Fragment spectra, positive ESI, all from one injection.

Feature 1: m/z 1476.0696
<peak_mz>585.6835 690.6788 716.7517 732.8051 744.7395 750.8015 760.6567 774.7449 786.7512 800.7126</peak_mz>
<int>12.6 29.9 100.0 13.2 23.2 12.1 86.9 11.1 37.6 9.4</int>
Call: Tentative composition C84H153N2O14P2+. Another ion of the same compound would help confirm this. Much of the strong signal is not assigned to this ion. RT = 56.0 min

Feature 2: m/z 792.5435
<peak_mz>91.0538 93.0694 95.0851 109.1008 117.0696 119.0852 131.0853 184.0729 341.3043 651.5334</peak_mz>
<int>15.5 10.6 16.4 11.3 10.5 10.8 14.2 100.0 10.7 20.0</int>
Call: Low-mass fragments fit 131.0853 C10H11+, 95.0851 C7H11+, 91.0538 C7H7+. RT = 56.3 min

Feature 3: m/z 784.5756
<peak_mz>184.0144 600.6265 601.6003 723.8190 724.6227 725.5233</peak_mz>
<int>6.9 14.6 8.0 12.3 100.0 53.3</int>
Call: Tentative composition C44H83NO8P+. This scan alone may not settle the call. Much of the strong signal is not assigned to this ion. RT = 56.0 min

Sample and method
Sample origin: Homo sapiens
Mass spectrometer: LTQ Orbitrap Velos
Study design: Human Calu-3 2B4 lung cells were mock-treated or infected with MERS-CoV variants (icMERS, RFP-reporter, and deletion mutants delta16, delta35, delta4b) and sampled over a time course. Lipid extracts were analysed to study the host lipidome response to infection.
Sample metadata: method: lipidomics, positive mode; treatment: MERS-CoV delta35 mutant infection; material: Calu-3 2B4 cells; time: 0 hours
Project: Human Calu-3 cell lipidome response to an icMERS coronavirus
